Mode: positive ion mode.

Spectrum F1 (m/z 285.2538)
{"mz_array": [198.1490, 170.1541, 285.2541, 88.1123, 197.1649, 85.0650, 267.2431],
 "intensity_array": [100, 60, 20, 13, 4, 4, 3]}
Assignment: [M+H]+ of C16H32N2O2; best candidate, uncertain: N,N'-dipentylhexanediamide, CCCCCNC(=O)CCCCC(=O)NCCCCC. Class: Fatty Acyls. Confidence 0.59. RT = 8.3 min.
Structure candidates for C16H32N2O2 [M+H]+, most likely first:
  N,N'-dipentylhexanediamide, CCCCCNC(=O)CCCCC(=O)NCCCCC (59%)
  N,N'-bis(3-methylbutyl)hexanediamide, CC(C)CCNC(=O)CCCCC(=O)NCCC(C)C (6%)
  not listed (35%)

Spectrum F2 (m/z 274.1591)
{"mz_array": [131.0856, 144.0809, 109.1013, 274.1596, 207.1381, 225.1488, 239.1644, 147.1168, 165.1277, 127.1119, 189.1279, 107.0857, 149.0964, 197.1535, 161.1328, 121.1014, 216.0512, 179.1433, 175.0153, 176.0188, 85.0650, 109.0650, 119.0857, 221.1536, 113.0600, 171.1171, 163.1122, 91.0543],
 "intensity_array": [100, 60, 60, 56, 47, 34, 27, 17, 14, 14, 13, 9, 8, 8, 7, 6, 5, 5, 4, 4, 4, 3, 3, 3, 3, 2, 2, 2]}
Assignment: Ion C20H20N+, likely [M+H]+ of C20H19N; structure open. Confidence 0.88. RT = 6.9 min

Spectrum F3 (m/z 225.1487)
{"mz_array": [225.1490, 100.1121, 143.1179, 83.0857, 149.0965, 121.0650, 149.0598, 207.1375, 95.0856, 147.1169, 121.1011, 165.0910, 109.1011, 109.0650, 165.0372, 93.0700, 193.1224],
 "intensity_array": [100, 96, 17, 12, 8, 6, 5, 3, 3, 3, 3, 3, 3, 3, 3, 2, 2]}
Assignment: Composition C13H21O3+; not identified further. A better scan would help confirm this. RT = 8.6 min

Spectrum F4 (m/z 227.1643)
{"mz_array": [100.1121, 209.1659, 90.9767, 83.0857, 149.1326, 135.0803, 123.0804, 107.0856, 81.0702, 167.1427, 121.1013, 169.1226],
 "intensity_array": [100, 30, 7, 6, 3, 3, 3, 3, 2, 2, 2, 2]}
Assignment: Ion C13H23O3+, likely [M+H]+ of C13H22O3; structure open. Much of the strong signal is not assigned to this ion. RT = 8.4 min

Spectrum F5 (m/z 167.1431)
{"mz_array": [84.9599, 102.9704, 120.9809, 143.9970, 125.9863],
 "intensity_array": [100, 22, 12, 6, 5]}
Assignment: Composition C11H19O+; not identified further. Another ion of the same compound would help confirm this. Much of the strong signal is not assigned to this ion. RT = 8.4 min

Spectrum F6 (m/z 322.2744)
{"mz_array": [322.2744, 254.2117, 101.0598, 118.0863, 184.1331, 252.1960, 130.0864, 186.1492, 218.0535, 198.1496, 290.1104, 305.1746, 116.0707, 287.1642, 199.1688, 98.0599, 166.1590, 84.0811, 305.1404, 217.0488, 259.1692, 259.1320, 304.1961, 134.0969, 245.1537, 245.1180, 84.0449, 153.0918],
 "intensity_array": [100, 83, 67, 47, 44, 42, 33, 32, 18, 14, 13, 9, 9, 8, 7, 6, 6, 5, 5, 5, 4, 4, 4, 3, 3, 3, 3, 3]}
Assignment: Precursor loses C5H8 to 254.2117. Ion C20H36NO2+, likely [M+H]+ of C20H35NO2; structure open. Confidence 0.88. RT = 7.8 min

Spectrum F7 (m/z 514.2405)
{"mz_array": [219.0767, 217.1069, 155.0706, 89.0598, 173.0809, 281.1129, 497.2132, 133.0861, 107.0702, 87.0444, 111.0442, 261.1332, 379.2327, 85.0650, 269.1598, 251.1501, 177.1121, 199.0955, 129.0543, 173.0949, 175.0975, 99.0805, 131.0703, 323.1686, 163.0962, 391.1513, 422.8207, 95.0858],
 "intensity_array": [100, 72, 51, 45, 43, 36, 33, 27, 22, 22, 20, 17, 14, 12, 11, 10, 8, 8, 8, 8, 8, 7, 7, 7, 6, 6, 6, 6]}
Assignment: Precursor loses NH3 to 497.2132. Ion C23H36N3O10+, likely [M+NH4]+ of C23H32N2O10; structure open. Confidence 0.86. RT = 7.4 min

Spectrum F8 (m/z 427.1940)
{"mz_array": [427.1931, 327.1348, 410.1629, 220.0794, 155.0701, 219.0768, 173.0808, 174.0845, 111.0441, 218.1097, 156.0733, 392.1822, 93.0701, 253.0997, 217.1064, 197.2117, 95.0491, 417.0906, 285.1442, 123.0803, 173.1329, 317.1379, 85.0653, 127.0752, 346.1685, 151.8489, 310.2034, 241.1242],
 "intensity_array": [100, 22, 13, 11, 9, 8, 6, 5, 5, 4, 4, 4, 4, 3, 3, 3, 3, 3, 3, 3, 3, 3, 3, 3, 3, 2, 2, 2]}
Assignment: Ion formula probably C19H32NaO9+. Another ion of the same compound would help confirm this. RT = 7.5 min

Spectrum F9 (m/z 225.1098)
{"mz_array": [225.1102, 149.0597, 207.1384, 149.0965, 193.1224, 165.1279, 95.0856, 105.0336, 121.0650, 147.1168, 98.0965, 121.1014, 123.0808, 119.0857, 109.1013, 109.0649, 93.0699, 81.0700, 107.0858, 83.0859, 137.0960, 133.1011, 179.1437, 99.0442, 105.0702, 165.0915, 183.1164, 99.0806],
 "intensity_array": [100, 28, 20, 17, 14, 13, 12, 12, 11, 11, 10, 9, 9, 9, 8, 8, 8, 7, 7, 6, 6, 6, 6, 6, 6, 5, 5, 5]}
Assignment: Ion C10H18NaO4+, likely [M+Na]+ of C10H18O4; structure open. Class: Fatty Acyls. Another ion of the same compound would help confirm this. Confidence 0.89. RT = 8.4 min

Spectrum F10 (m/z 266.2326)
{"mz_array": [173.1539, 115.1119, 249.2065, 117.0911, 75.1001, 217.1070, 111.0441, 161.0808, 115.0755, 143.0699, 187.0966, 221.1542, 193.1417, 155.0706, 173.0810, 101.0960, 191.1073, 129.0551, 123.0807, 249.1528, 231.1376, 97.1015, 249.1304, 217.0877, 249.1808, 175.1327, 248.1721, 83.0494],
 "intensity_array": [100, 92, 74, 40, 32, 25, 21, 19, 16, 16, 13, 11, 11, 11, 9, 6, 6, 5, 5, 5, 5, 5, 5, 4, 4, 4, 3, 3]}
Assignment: Precursor loses NH3 to 249.2065. [M+NH4]+ of C13H28O4; best candidate, uncertain: Tri(propylene glycol) butyl ether, CCCCOCC(C)OCC(C)OCC(C)O. Class: Organooxygen compounds. Confidence 0.66. RT = 8.3 min.
Structure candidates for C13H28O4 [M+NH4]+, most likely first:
  Tri(propylene glycol) butyl ether, CCCCOCC(C)OCC(C)OCC(C)O (66%)
  3-[3-(3-butoxypropoxy)propoxy]propan-1-ol, CCCCOCCCOCCCOCCCO (8%)
  not listed (26%)

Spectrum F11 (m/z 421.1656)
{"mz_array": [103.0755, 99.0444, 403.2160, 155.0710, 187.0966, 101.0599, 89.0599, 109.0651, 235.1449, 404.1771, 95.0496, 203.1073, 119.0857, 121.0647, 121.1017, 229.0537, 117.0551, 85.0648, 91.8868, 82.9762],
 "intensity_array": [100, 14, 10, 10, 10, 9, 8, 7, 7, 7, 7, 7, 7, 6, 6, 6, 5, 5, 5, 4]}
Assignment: By mass alone: 155.0710 C8H11O3+, 103.0755 C5H11O2+, 101.0599 C5H9O2+, 99.0444 C5H7O2+, 89.0599 C4H9O2+. Tentative formulas, best first: C25H25O6+ 0.21. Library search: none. RT = 7.4 min

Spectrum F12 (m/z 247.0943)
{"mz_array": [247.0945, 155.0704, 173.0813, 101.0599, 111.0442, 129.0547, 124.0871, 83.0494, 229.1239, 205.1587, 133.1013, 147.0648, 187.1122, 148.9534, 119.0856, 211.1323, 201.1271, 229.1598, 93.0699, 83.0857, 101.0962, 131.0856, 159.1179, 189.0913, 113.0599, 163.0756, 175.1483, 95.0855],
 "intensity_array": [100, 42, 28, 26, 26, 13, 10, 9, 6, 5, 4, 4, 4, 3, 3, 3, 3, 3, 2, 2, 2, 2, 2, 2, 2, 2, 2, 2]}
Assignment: Fragments: 173.0813 C8H13O4+, 155.0704 C8H11O3+, 129.0547 C6H9O3+, 111.0442 C6H7O2+, 101.0599 C5H9O2+, 83.0494 C5H7O+. Ion formula probably C12H16NaO4+. Confidence 0.56. RT = 7.6 min

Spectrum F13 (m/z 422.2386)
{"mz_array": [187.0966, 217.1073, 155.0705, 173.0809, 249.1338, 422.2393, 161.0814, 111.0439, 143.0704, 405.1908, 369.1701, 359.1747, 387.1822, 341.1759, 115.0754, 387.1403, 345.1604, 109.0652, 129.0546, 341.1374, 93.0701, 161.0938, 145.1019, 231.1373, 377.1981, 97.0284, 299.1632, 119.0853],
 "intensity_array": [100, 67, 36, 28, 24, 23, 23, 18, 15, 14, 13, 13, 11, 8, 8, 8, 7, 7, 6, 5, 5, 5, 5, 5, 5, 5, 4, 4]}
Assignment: Main product ions: 249.1338 C11H21O6+, 217.1073 C10H17O5+, 187.0966 C9H15O4+, 173.0809 C8H13O4+, 161.0814 C7H13O4+, 155.0705 C8H11O3+. Ion C19H36NO9+, likely [M+NH4]+ of C19H32O9; structure open. Confidence 0.85. RT = 7.1 min

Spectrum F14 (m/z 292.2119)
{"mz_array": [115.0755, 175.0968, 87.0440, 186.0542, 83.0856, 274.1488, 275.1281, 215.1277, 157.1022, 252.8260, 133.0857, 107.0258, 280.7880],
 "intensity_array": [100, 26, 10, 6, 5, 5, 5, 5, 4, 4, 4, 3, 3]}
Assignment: Ion formula probably C14H30NO5+. Confidence 0.68. RT = 7.0 min

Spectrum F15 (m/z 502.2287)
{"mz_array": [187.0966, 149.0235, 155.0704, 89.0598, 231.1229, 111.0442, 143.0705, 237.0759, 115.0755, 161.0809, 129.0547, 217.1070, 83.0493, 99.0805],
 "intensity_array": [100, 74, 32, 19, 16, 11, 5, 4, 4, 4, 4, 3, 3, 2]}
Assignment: Ion C23H36NO11+, likely [M+NH4]+ of C23H32O11; structure open. Confidence 0.88. RT = 7.9 min

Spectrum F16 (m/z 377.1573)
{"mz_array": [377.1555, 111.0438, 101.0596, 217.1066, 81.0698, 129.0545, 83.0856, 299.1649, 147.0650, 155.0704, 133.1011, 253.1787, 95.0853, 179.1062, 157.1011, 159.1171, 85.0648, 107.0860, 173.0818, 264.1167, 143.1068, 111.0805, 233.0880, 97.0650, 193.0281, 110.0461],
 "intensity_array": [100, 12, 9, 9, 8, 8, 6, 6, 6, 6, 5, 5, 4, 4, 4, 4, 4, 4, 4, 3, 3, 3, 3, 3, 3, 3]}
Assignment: Ion C18H26NaO7+, likely [M+Na]+ of C18H26O7; structure open. Another ion of the same compound would help confirm this. Confidence 0.90. RT = 8.3 min

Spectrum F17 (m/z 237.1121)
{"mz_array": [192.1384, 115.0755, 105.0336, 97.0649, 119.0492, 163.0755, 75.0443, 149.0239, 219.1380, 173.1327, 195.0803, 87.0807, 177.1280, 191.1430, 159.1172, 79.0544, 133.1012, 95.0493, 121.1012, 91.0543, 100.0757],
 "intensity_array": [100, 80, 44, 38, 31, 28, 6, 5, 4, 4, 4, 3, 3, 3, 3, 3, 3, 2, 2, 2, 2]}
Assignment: Main product ions: 115.0755 C6H11O2+, 105.0336 C7H5O+, 97.0649 C6H9O+. Ion C13H17O4+, likely [M+H]+ of C13H16O4; structure open. Confidence 0.98. RT = 8.2 min

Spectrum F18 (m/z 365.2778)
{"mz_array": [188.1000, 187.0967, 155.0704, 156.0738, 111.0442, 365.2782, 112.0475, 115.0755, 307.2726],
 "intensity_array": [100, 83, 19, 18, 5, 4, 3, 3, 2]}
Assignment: Ion formula probably C19H38N2NaO3+. A better scan would help confirm this. Much of the strong signal is not assigned to this ion. RT = 8.6 min

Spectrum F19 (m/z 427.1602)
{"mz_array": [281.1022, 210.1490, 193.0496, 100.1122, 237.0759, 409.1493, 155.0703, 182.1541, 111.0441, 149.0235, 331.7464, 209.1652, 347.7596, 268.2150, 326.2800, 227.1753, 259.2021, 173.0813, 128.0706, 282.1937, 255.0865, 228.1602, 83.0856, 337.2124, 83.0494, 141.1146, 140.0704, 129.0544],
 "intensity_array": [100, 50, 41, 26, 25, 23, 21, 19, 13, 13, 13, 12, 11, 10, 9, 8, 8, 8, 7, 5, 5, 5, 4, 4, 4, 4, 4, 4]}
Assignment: Precursor loses H2O to 409.1493, C6H10O4 to 281.1022. Ion formula probably C20H27O10+. Confidence 0.64. RT = 6.9 min

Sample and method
Source given for the study: environmental samples
Mass spectrometer: Q Exactive
Material: reef water dissolved organic matter
Setting: coral reef
Data set: Moorea2021 Diel PearlJam Recharge
MassIVE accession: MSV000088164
